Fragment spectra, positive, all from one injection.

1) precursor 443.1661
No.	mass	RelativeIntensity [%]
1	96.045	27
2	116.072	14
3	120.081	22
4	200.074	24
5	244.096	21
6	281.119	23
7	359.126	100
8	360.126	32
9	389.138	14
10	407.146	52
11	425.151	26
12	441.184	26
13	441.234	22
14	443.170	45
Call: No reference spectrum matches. Formula: undetermined. Neutral losses: 2 H2O to 407.146. Fragments with one fitting formula: 120.081 C8H10N+, 116.072 C5H10NO2+. Commonly read as 120.081 (phenylalanine immonium), though other structures fit. Eluted at 115 s.

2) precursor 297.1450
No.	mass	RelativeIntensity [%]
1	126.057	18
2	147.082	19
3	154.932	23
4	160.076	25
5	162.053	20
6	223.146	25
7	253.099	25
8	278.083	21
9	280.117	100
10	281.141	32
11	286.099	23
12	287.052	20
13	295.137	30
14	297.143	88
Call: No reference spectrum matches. Formula: undetermined. Neutral losses: C2H2O3 to 223.146. Eluted at 62 s.

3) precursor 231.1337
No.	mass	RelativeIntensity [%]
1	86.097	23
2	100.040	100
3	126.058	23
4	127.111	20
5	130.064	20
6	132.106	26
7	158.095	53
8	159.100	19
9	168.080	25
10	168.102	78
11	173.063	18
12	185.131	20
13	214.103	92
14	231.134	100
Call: Ion formula probably C10H19N2O4+. Eluted at 131 s.

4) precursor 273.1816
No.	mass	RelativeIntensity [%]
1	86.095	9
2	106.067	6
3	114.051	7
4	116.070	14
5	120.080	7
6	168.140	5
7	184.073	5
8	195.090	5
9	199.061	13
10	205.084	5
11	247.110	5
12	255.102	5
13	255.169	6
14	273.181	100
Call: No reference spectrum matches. Formula: undetermined. Fragments with one fitting formula: 116.070 C5H10NO2+. Eluted at 137 s.

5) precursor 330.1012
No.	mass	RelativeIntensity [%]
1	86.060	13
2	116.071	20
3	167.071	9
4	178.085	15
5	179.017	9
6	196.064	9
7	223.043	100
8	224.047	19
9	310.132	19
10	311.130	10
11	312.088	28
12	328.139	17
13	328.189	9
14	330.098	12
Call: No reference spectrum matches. Formula: undetermined. Fragments with one fitting formula: 116.071 C5H10NO2+, 86.060 C4H8NO+. Eluted at 91 s.

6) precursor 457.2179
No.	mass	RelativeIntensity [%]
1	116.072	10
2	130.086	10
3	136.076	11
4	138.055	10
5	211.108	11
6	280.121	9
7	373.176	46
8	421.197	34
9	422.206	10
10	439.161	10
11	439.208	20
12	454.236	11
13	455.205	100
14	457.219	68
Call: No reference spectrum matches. Formula candidates: C21H33N2O9+, score 0.59. The first would be C21H32N2O9 as [M+H]+. If C21H33N2O9+: fragment formulas: 439.208 C21H31N2O8+, 421.197 C21H29N2O7+, 373.176 C20H25N2O5+, 211.108 C10H15N2O3+, 138.055 C7H8NO2+, 136.076 C8H10NO+, 130.086 C6H12NO2+, 116.072 C5H10NO2+. Neutral losses: H2O to 439.208, 2 H2O to 421.197. Eluted at 117 s.

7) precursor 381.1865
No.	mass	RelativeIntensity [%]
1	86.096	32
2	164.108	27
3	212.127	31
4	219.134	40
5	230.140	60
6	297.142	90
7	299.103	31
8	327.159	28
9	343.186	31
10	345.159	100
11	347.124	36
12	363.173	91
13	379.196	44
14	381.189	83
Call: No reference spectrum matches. Formula: undetermined. Neutral losses: C6H10O5 to 219.134. Fragments with one fitting formula: 164.108 C10H14NO+. Eluted at 53 s.

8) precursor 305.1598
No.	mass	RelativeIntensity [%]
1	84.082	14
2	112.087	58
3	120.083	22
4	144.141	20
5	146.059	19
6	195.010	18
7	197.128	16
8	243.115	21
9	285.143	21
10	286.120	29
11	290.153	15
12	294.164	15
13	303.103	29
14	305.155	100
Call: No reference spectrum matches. Formula: undetermined. Eluted at 153 s.

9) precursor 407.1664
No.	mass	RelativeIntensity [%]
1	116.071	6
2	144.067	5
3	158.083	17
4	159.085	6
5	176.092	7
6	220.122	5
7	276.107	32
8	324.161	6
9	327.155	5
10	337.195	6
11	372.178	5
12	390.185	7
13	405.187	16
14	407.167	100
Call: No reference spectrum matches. Formula: undetermined. Fragments with one fitting formula: 144.067 C6H10NO3+, 116.071 C5H10NO2+. Eluted at 91 s.

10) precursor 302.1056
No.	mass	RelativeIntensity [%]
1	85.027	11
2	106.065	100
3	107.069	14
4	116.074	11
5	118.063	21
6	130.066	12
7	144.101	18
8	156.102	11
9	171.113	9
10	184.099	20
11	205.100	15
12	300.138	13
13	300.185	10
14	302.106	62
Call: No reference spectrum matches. Formula: undetermined. Fragments with one fitting formula: 130.066 C9H8N+, 106.065 C7H8N+. Eluted at 136 s.

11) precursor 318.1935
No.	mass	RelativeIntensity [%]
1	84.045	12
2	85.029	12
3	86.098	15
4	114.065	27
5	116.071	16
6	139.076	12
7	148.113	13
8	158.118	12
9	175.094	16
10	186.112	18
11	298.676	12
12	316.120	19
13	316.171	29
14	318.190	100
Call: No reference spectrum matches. Formula: undetermined. Fragments with one fitting formula: 158.118 C8H16NO2+, 148.113 C10H14N+, 139.076 C8H11O2+, 116.071 C5H10NO2+, 86.098 C5H12N+, 85.029 C4H5O2+, 84.045 C4H6NO+. Commonly read as 86.098 (leucine or isoleucine immonium), 84.045 (glutamate or glutamine fragment), though other structures fit. Eluted at 132 s.

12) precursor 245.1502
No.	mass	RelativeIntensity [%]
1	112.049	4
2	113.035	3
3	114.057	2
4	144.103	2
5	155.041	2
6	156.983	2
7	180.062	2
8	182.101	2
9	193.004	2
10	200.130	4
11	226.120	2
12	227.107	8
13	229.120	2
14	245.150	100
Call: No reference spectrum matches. Formula: undetermined. Neutral losses: CH3NO to 200.130. Fragments with one fitting formula: 144.103 C7H14NO2+. Eluted at 27 s.

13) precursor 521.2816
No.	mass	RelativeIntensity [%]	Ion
1	194.119	17	C11H16NO2+
2	212.128	27	C11H18NO3+
3	230.139	69	C11H20NO4+
4	248.150	18	C11H22NO5+
5	277.193	19	C16H25N2O2+
6	305.187	19
7	307.203	18	C17H27N2O3+
8	437.242	32	C21H33N4O6+ loss of CH8O4
9	438.241	16
10	449.237	16
11	467.251	62	C22H35N4O7+ loss of 3 H2O
12	468.251	16
13	503.271	41	C22H39N4O9+ loss of H2O
14	521.283	100	C22H41N4O10+ (precursor)
Call: C22H41N4O10+; most likely C22H40N4O10 as [M+H]+. No structure assigned. Likely class: Carboxylic acids and derivatives. Confidence 0.87. Eluted at 109 s.

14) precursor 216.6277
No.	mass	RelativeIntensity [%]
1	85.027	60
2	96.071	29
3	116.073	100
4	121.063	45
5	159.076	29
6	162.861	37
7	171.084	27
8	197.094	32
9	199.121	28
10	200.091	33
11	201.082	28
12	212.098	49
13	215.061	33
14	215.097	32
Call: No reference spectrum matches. Formula: undetermined. Eluted at 40 s.

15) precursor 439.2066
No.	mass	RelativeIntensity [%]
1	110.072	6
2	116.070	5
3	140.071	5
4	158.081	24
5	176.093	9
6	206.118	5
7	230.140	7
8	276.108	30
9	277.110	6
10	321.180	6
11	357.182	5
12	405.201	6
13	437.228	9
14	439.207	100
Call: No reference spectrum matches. Formula: undetermined. Eluted at 153 s.

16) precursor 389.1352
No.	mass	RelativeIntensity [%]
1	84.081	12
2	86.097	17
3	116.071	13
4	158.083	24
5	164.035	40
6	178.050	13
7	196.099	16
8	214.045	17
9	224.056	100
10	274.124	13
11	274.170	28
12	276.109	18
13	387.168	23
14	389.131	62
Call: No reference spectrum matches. Formula: undetermined. Fragments with one fitting formula: 116.071 C5H10NO2+, 86.097 C5H12N+, 84.081 C5H10N+. Commonly read as 86.097 (leucine or isoleucine immonium), though other structures fit. Eluted at 144 s.

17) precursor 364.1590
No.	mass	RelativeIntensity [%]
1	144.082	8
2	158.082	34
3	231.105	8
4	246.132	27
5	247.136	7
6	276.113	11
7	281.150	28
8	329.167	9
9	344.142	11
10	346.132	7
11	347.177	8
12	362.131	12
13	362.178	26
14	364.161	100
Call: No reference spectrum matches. Formula: undetermined. Eluted at 105 s.

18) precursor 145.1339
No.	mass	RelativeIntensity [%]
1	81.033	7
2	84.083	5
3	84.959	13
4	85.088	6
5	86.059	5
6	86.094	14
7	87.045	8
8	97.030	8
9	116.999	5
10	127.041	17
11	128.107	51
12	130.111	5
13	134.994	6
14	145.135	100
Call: C7H17N2O+; most likely C7H16N2O as [M+H]+. No structure assigned. Eluted at 26 s.

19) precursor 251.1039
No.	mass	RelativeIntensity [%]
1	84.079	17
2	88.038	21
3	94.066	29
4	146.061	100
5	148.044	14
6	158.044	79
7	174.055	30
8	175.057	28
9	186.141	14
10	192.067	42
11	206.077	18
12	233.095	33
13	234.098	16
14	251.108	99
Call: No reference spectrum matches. Formula: undetermined. Neutral losses: H2O to 233.095. Eluted at 145 s.

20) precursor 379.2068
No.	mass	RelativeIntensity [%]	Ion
1	198.113	31	C10H16NO3+
2	216.124	83	C10H18NO4+
3	293.154	32
4	295.161	68
5	341.173	17
6	343.186	86	C16H27N2O6+ loss of 2 H2O
7	344.193	37	C16H28N2O6+•
8	345.168	19	C15H25N2O7+ loss of CH6O
9	359.180	23
10	361.199	53	C16H29N2O7+ loss of H2O
11	362.197	28
12	363.179	33	C15H27N2O8+ loss of CH4
13	377.184	35
14	379.209	100	C16H31N2O8+ (precursor)
Call: C16H31N2O8+; most likely C16H30N2O8 as [M+H]+. No structure assigned. This scan alone may not settle the call. Confidence 0.82. Eluted at 95 s.
Possible structures for C16H30N2O8 [M+H]+ (probability): CC(C)C(NC(=O)C(NCC(=O)C(O)C(O)C(O)CO)C(C)C)C(=O)O (in silico), p=0.12 | CC(C)C(NC(=O)C(NCC1(O)OCC(O)C(O)C1O)C(C)C)C(=O)O (in silico), p=0.03 | other, p=0.85

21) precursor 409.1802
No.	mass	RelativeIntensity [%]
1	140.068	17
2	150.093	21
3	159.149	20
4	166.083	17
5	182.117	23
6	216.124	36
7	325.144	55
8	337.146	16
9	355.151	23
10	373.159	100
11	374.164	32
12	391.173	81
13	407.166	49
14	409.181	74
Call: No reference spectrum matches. Formula: undetermined. Neutral losses: 2 H2O to 373.159. Fragments with one fitting formula: 150.093 C9H12NO+. Eluted at 38 s.

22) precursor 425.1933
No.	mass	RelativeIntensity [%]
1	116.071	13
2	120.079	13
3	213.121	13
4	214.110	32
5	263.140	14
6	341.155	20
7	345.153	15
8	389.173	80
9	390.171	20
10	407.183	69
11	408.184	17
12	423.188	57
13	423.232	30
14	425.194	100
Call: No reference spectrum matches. Formula: undetermined. Neutral losses: H2O to 407.183, 2 H2O to 389.173, C6H10O5 to 263.140. Fragments with one fitting formula: 116.071 C5H10NO2+. Eluted at 117 s.

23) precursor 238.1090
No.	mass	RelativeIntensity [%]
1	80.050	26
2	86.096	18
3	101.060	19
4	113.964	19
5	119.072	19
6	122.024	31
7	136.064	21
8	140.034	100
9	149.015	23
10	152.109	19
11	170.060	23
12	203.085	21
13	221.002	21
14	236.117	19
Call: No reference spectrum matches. Formula candidates: C12H16NO4+, score 0.09. Neutral losses: C3H2O3 to 152.109. Fragments with one fitting formula: 140.034 C6H6NO3+, 101.060 C5H9O2+, 86.096 C5H12N+, 80.050 C5H6N+. Commonly read as 86.096 (leucine or isoleucine immonium), though other structures fit. Eluted at 51 s.

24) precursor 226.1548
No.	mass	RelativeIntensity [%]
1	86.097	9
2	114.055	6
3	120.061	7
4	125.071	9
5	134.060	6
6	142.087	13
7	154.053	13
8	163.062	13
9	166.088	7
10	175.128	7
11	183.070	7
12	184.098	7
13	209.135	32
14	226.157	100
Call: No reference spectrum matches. Formula: undetermined. Fragments with one fitting formula: 166.088 C9H12NO2+, 142.087 C7H12NO2+, 114.055 C5H8NO2+, 86.097 C5H12N+. Commonly read as 86.097 (leucine or isoleucine immonium), though other structures fit. Eluted at 54 s.

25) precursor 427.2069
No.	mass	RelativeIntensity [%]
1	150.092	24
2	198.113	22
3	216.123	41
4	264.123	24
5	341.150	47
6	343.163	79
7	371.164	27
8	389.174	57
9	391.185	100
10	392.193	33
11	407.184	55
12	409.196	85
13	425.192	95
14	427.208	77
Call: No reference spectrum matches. Formula candidates: C20H31N2O8+, score 0.39. Neutral losses: H2O to 409.196, 2 H2O to 391.185. Eluted at 124 s.

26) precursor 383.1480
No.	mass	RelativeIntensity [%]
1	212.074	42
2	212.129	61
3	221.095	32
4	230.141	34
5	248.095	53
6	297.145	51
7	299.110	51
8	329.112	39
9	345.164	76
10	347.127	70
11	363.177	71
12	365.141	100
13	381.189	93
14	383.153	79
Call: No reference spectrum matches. Formula: undetermined. Neutral losses: 2 H2O to 347.127, C6H10O5 to 221.095. Eluted at 44 s.

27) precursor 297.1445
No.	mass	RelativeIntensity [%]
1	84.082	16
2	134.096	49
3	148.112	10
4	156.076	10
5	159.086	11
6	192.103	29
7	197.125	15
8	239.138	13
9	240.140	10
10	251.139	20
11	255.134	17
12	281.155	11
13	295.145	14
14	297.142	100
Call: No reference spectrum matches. Formula candidates: C14H21N2O5+, score 0.88. The first would be C14H20N2O5 as [M+H]+. If C14H21N2O5+: fragment formulas: 255.134 C12H19N2O4+, 251.139 C13H19N2O3+, 239.138 C12H19N2O3+, 192.103 C11H14NO2+, 148.112 C10H14N+, 134.096 C9H12N+, 84.082 C5H10N+. Neutral losses: C2H2O to 255.134, CH2O2 to 251.139. Eluted at 156 s.

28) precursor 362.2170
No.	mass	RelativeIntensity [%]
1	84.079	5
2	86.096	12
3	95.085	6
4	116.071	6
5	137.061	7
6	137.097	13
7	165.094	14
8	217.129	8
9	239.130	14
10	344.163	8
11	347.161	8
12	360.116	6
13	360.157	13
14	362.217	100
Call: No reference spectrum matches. Formula: undetermined. Fragments with one fitting formula: 137.097 C9H13O+, 116.071 C5H10NO2+, 95.085 C7H11+, 86.096 C5H12N+. Commonly read as 86.096 (leucine or isoleucine immonium), though other structures fit. Eluted at 130 s.

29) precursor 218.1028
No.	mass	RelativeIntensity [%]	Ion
1	86.098	6	C5H12N+
2	104.037	6
3	119.078	7
4	130.086	9	C6H12NO2+ loss of C3H4O3
5	147.119	11
6	150.053	6
7	154.081	6
8	171.097	7
9	172.098	100	C8H14NO3+ loss of CH2O2
10	173.100	9
11	190.180	5
12	194.058	6
13	196.122	5
14	200.086	8
Call: C9H16NO5+; most likely C9H15NO5 as [M+H]+. No structure assigned. Likely class: Carboxylic acids and derivatives. Confidence 0.86. Eluted at 136 s.

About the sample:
Organism or sample type: Mus musculus
Instrument: maXis
Preparation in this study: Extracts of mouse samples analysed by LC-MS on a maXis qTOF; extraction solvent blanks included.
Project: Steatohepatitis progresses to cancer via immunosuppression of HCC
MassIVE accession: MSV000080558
